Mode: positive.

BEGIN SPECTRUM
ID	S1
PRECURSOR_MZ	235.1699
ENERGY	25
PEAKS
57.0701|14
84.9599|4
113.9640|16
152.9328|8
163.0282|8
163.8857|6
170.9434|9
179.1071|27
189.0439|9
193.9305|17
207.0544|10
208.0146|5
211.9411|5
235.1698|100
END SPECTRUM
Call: Tentative composition C15H23O2+. A better scan would help confirm this.

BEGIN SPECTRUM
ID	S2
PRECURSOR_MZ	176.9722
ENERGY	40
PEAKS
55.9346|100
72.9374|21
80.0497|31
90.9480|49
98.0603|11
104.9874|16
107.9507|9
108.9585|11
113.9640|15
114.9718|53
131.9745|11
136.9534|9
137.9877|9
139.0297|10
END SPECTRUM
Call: Likely inorganic or metal-containing ion.

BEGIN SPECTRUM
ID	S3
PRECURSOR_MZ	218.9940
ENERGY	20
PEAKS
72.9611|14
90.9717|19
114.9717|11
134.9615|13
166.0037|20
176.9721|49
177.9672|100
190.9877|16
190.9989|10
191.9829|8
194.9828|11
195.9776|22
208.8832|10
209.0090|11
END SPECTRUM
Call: Likely inorganic or metal-containing ion.

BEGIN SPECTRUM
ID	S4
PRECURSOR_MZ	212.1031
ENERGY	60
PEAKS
68.0496|35 <C4H6N+>
69.0336|28 <C4H5O+>
70.0653|63 <C4H8N+>
72.9373|68
82.0653|53 <C5H8N+>
90.9479|84
98.0602|100 <C5H8NO+>
100.0758|31 <C5H10NO+>
109.0763|27 <C6H9N2+>
113.0712|26 <C5H9N2O+ (loss of C4H5NO2)>
136.0870|36 <C7H10N3+ (loss of C2H4O3)>
166.0975|50 <C8H12N3O+ (loss of CH2O2)>
172.0055|33
188.8961|43
END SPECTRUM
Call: Likely formula C9H13N3O3 ([M+H]+, ion C9H14N3O3+).

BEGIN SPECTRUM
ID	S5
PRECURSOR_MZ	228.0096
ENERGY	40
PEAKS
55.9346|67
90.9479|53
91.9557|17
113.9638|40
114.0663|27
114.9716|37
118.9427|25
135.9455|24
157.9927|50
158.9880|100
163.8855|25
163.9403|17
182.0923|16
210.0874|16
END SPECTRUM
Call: Likely inorganic or metal-containing ion.

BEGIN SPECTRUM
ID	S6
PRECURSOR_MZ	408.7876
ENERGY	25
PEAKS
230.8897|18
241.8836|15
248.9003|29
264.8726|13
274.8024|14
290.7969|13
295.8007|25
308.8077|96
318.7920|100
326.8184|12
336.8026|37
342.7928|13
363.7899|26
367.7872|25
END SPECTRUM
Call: Likely inorganic or metal-containing ion.

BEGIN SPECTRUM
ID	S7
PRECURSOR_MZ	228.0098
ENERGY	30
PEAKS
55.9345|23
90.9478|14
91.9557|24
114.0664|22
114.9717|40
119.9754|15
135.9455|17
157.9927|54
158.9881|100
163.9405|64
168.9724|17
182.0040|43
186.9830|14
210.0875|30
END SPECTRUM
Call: Likely inorganic or metal-containing ion.

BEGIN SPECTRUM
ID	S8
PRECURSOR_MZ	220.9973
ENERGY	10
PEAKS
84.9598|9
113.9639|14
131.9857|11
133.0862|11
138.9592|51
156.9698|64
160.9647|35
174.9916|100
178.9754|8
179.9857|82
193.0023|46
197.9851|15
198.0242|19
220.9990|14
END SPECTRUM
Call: Likely inorganic or metal-containing ion. A better scan would help confirm this.

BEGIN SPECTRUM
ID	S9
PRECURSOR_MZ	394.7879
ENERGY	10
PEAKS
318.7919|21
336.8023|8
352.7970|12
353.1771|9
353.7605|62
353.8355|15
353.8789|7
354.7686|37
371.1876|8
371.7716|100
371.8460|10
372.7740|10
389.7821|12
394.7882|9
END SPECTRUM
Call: Likely inorganic or metal-containing ion.

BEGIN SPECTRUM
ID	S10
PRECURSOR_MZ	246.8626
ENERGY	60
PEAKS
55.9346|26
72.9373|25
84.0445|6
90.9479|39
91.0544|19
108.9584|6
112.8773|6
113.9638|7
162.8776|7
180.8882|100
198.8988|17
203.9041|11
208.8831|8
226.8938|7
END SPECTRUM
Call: Likely inorganic or metal-containing ion.

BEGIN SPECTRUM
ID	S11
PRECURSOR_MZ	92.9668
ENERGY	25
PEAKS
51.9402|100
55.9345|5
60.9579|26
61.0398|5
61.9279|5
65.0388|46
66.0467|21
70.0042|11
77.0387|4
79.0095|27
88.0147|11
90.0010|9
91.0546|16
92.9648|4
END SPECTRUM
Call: Likely inorganic or metal-containing ion. A better scan would help confirm this.

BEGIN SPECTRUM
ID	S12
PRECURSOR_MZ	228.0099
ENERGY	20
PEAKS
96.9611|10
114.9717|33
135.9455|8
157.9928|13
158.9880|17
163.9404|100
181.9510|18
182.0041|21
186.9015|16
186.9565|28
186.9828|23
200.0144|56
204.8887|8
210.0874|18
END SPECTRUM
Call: Likely inorganic or metal-containing ion.

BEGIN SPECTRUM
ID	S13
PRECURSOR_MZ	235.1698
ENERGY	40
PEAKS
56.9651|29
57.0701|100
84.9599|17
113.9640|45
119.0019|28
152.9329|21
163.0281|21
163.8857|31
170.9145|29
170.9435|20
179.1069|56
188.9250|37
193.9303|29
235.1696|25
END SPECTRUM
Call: Tentative composition C15H23O2+. Some main peaks are unassigned, so the spectrum may be mixed.

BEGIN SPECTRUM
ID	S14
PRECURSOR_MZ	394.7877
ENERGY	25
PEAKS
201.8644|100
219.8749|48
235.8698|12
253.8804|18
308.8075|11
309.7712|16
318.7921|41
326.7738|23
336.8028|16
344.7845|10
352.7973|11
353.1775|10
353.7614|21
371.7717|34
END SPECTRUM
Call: Likely inorganic or metal-containing ion.

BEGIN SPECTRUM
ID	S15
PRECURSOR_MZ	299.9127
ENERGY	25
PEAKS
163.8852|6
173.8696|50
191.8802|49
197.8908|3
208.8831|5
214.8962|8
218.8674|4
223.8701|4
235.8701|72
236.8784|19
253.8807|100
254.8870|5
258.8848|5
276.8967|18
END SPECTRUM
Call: Likely inorganic or metal-containing ion.

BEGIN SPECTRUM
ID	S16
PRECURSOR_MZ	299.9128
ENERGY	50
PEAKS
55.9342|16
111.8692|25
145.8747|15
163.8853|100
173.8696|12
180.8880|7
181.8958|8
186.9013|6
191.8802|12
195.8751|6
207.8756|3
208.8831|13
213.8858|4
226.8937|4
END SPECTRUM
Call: Likely inorganic or metal-containing ion.

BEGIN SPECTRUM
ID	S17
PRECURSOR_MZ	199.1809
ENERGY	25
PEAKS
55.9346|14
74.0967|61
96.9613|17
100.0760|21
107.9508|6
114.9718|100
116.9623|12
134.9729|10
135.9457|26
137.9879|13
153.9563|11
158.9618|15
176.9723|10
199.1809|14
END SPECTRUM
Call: Likely formula C11H22N2O ([M+H]+, ion C11H23N2O+). Some main peaks are unassigned, so the spectrum may be mixed.

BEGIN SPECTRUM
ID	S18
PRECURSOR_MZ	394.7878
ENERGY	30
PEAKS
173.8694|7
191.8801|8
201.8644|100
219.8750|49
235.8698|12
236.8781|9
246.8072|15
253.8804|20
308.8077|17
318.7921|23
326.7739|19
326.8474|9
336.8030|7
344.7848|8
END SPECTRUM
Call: Likely inorganic or metal-containing ion.

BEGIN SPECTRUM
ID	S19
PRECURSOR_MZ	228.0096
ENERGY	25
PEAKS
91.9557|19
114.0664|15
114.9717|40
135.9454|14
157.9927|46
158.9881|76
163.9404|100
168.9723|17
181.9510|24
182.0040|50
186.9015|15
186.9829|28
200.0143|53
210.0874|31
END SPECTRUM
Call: Likely inorganic or metal-containing ion.

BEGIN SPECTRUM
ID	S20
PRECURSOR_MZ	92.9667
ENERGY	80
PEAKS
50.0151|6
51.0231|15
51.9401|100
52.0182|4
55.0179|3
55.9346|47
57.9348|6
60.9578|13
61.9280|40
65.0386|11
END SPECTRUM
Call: Likely inorganic or metal-containing ion.

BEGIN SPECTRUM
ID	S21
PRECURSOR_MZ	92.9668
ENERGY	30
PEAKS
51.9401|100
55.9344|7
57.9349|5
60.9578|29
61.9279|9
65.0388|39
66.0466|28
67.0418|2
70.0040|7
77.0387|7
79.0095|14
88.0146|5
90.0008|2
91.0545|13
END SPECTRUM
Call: Likely inorganic or metal-containing ion. A better scan would help confirm this.

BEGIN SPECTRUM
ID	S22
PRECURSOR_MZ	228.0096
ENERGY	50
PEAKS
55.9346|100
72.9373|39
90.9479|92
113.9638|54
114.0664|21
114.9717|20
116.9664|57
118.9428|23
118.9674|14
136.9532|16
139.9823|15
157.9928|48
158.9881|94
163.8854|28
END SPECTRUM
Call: Likely inorganic or metal-containing ion.

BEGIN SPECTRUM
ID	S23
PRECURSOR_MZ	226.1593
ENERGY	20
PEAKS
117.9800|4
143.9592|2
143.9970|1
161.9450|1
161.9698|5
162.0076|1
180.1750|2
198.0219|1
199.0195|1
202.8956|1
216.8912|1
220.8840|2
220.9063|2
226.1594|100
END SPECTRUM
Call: Tentative composition C16H20N+. A better scan would help confirm this.

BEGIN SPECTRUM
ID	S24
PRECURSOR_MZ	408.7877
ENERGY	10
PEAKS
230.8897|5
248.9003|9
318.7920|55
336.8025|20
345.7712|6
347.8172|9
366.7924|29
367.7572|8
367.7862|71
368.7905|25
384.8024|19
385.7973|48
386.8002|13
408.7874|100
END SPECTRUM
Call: Likely inorganic or metal-containing ion.

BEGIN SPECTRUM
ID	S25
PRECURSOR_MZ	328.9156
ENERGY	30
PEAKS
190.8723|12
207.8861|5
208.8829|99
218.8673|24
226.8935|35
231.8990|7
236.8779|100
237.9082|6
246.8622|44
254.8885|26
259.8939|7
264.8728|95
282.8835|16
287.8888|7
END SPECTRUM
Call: Likely inorganic or metal-containing ion.

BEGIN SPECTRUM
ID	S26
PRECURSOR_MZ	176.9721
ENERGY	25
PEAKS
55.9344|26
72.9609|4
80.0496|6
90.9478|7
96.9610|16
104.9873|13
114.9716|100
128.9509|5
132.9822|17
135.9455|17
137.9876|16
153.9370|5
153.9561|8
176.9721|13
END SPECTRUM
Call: Likely inorganic or metal-containing ion.

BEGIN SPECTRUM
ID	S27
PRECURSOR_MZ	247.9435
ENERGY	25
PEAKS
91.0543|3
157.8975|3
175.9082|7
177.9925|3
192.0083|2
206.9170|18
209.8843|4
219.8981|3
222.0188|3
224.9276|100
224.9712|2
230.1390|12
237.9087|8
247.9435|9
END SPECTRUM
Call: Likely inorganic or metal-containing ion.

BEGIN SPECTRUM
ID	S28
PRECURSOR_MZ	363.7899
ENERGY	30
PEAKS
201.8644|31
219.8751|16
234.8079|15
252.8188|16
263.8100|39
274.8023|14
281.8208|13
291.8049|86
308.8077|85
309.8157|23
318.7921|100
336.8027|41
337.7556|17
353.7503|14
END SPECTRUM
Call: Likely inorganic or metal-containing ion. A better scan would help confirm this.

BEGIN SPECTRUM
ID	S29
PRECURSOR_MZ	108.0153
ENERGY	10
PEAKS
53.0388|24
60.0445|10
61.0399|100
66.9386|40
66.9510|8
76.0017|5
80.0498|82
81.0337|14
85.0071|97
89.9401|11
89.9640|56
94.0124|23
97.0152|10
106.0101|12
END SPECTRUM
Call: No annotation.

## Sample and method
Organism listed for the study: Homo sapiens
Data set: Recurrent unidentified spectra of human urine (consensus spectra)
